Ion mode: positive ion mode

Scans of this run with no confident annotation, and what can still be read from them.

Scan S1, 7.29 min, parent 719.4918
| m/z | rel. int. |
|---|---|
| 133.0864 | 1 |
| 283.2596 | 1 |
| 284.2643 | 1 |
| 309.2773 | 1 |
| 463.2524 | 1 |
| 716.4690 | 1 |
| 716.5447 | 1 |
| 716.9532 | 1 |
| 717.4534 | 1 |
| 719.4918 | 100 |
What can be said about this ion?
Best ion formula, uncertain: C36H72NaO12+. This scan alone may not settle the call.

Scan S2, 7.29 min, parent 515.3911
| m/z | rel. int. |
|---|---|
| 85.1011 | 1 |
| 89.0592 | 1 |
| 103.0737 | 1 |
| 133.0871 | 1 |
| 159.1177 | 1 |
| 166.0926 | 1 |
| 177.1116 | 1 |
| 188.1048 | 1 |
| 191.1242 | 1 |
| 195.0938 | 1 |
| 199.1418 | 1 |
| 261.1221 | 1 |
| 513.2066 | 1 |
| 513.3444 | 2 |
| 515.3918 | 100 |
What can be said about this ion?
Best ion formula, uncertain: C27H56NaO7+. This scan alone may not settle the call.

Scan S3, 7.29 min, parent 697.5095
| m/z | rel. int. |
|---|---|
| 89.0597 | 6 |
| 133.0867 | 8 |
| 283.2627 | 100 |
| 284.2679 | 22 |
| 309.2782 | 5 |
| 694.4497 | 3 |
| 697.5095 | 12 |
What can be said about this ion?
Best ion formula, uncertain: C36H73O12+. This ion alone may not settle the call. Estimated probability 0.81.
Peak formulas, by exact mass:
  89.0597 C4H9O2+
  283.2627 C18H35O2+
  309.2782 C20H37O2+
  697.5095 C36H73O12+ (precursor)

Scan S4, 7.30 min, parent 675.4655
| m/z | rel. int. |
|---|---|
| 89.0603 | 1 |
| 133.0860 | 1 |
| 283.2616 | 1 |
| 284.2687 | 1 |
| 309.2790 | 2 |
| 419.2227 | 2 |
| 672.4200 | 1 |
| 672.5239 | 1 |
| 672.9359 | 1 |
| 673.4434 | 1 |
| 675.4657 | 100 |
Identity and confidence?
Tentatively CCCCCCCCCCCCCCCC(=O)OCCOCCOCCOCCOCCOCCOCCOCCOCCO or a related isomer (C34H68O11, [M+Na]+). Estimated probability 0.66.
Candidates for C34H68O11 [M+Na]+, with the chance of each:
  CCCCCCCCCCCCCCCC(=O)OCCOCCOCCOCCOCCOCCOCCOCCOCCO: 0.66
  something else: 0.34
Peak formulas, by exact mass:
  89.0603 C4H9O2+
  283.2616 C18H35O2+
  309.2790 C20H37O2+
  419.2227 C18H36NaO9+
  675.4657 C34H68NaO11+ (precursor)

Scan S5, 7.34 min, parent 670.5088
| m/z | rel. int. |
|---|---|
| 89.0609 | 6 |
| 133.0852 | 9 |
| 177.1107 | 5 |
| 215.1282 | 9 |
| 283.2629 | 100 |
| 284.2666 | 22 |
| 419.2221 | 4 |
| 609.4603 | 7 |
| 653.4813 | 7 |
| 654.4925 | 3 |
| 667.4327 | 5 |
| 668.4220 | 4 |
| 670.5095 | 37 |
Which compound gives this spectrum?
Tentatively CCCCCCCCCCCCCCCC(=O)OCCOCCOCCOCCOCCOCCOCCOCCOCCO or a related isomer (C34H68O11, [M+NH4]+). Estimated probability 0.68.
Candidates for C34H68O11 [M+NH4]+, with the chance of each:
  CCCCCCCCCCCCCCCC(=O)OCCOCCOCCOCCOCCOCCOCCOCCOCCO: 0.68
  something else: 0.32
Peak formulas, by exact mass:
  215.1282 C11H19O4+
  283.2629 C18H35O2+
  653.4813 C34H69O11+ (NH3 lost)
  670.5095 C34H72NO11+ (precursor)

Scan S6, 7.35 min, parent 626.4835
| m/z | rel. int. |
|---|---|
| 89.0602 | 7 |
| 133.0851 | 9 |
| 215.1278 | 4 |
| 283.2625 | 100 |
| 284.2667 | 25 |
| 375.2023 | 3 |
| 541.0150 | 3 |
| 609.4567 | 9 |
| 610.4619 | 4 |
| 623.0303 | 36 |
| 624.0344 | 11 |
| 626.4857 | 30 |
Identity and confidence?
Tentatively CCCCCCCCCCCCCCCC(=O)OCCOCCOCCOCCOCCOCCOCCOCCO or a related isomer (C32H64O10, [M+NH4]+). Estimated probability 0.70.
Candidates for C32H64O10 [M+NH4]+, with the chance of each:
  CCCCCCCCCCCCCCCC(=O)OCCOCCOCCOCCOCCOCCOCCOCCO: 0.70
  something else: 0.30
Peak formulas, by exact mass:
  89.0602 C4H9O2+
  283.2625 C18H35O2+
  609.4567 C32H65O10+ (NH3 lost)
  626.4857 C32H68NO10+ (precursor)

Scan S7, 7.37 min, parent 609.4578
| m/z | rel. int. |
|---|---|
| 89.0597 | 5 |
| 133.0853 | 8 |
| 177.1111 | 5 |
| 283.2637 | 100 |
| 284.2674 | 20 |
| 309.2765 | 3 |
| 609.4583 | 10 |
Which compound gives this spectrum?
Likely CCCCCCCCCCCCCCCC(=O)OCCOCCOCCOCCOCCOCCOCCOCCO or a close isomer (C32H64O10, [M+H]+). Estimated probability 0.73.
Candidates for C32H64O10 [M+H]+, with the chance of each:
  CCCCCCCCCCCCCCCC(=O)OCCOCCOCCOCCOCCOCCOCCOCCO: 0.73
  something else: 0.27
Peak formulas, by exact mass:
  89.0597 C4H9O2+
  177.1111 C8H17O4+
  283.2637 C18H35O2+
  609.4583 C32H65O10+ (precursor)

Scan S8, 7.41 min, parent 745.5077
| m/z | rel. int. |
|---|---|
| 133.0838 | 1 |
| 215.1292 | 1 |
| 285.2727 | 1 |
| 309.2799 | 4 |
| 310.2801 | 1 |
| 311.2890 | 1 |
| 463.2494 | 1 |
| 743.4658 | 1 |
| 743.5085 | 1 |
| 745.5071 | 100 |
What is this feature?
Ion formula C38H74NaO12+; adduct and structure open. This scan alone may not settle the call.

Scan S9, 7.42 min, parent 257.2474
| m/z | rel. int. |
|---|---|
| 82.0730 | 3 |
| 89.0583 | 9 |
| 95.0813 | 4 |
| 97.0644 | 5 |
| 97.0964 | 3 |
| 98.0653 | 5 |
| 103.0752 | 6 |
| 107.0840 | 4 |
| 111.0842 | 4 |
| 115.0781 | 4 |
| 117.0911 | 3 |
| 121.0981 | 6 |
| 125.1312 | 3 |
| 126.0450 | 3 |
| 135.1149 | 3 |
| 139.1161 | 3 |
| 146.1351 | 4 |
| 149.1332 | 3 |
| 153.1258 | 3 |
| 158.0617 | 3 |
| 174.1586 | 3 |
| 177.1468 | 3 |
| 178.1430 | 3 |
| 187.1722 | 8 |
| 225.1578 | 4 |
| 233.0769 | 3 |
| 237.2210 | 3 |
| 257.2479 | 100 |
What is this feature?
Ion formula C16H33O2+; adduct and structure open.

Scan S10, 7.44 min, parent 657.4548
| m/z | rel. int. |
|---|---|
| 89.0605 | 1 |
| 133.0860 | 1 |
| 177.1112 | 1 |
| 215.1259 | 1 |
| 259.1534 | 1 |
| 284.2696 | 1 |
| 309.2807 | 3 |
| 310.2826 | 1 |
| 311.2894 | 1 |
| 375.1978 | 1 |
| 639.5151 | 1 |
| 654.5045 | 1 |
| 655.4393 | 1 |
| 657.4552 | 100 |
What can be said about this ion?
Ion formula C34H66NaO10+; adduct and structure open. This scan alone may not settle the call.

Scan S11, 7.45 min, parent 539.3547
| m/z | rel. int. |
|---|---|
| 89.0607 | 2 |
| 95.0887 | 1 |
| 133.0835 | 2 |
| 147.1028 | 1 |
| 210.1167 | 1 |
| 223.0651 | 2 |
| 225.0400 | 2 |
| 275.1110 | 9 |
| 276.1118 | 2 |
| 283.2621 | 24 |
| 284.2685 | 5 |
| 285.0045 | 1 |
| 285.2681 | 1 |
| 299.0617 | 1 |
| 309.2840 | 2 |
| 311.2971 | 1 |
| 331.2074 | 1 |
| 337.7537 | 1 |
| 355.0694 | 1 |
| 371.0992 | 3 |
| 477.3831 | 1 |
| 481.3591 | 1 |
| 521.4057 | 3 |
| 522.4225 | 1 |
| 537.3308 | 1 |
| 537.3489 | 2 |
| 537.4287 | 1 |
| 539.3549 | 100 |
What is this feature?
Best ion formula, uncertain: C28H52NaO8+. Estimated probability 0.83.
Peak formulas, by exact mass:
  275.1110 C12H19O7+
  283.2621 C18H35O2+
  539.3549 C28H52NaO8+ (precursor)

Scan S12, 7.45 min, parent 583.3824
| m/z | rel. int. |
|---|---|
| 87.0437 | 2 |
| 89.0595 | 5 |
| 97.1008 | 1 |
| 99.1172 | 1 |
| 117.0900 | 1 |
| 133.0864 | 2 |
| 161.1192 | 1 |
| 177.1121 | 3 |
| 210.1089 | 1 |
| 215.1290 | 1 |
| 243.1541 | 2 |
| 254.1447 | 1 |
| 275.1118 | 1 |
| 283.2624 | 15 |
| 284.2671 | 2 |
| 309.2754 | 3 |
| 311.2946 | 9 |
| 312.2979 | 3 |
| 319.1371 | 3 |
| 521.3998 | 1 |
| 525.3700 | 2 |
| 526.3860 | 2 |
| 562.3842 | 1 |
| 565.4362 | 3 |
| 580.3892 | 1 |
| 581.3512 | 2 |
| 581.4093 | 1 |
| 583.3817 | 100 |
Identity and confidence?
Fragments with one fitting formula: 99.1172 C7H15+, 97.1008 C7H13+, 89.0595 C4H9O2+, 87.0437 C4H7O2+. Possible markers: 89.0595 (polyethylene glycol unit).

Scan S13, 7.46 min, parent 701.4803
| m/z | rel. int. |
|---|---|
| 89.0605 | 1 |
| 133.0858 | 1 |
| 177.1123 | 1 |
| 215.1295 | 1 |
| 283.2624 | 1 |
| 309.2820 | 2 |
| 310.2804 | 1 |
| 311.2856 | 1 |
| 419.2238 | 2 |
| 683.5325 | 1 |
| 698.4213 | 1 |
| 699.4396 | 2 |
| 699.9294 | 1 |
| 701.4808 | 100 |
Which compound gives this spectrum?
Best ion formula, uncertain: C36H70NaO11+. This scan alone may not settle the call.

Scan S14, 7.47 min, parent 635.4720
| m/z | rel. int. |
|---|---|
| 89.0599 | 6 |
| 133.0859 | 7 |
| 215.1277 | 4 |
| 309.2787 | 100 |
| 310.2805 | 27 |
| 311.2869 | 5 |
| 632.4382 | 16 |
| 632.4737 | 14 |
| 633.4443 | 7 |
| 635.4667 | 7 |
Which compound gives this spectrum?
Tentatively CCCCCCCCC=CCCCCCCCC(=O)OCCOCCOCCOCCOCCOCCOCCOCCO or a related isomer (C34H66O10, [M+H]+). Estimated probability 0.53.
Candidates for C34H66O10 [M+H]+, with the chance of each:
  CCCCCCCCC=CCCCCCCCC(=O)OCCOCCOCCOCCOCCOCCOCCOCCO: 0.53
  something else: 0.47
Peak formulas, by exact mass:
  215.1277 C11H19O4+
  309.2787 C20H37O2+
  635.4667 C34H67O10+ (precursor)

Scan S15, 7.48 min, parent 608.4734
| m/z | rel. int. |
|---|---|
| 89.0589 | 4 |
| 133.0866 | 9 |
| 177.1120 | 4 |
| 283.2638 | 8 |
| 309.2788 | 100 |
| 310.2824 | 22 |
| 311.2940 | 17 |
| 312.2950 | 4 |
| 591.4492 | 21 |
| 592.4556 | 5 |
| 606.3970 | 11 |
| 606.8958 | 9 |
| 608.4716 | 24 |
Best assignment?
Best ion formula, uncertain: C32H66NO9+. This ion alone may not settle the call. Estimated probability 0.81.
Peak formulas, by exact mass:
  283.2638 C18H35O2+
  309.2788 C20H37O2+
  311.2940 C20H39O2+
  608.4716 C32H66NO9+ (precursor)

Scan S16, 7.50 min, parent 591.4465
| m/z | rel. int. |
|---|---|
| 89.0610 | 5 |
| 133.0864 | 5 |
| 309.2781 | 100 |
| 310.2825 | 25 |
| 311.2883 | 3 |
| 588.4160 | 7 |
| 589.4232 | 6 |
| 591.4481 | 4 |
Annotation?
Likely formula C32H62O9 ([M+H]+, ion C32H63O9+). Estimated probability 0.83.
Candidates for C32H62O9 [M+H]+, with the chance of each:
  CCCCCCCCC=CCCCCCCCC(=O)OCCOCCOCCOCCOCCOCCOCCO (in silico): 0.18
  something else: 0.82
Peak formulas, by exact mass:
  309.2781 C20H37O2+
  591.4481 C32H63O9+ (precursor)

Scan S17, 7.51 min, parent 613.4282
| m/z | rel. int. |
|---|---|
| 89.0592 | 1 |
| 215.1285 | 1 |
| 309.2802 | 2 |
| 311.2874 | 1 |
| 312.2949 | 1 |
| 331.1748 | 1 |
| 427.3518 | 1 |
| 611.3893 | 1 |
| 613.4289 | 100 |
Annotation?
Ion formula C32H62NaO9+; adduct and structure open. This scan alone may not settle the call.

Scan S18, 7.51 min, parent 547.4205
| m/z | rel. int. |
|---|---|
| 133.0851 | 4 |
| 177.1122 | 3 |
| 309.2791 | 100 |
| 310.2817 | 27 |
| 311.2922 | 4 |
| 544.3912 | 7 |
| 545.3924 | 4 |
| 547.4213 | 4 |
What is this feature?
Tentatively CCCCCCCCC=CCCCCCCCC(=O)OCCOCCOCCOCCOCCOCCO or a related isomer (C30H58O8, [M+H]+). Estimated probability 0.54.
Candidates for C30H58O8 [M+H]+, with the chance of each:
  CCCCCCCCC=CCCCCCCCC(=O)OCCOCCOCCOCCOCCOCCO: 0.54
  something else: 0.46
Peak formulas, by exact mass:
  309.2791 C20H37O2+
  547.4213 C30H59O8+ (precursor)

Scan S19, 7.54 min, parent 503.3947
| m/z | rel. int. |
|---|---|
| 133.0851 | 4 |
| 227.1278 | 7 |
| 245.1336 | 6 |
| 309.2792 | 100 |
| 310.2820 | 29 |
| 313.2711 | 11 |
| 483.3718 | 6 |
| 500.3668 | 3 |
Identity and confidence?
Likely formula C28H54O7 ([M+H]+, ion C28H55O7+). This ion alone may not settle the call. Estimated probability 0.82.
Peak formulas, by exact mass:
  227.1278 C12H19O4+
  309.2792 C20H37O2+
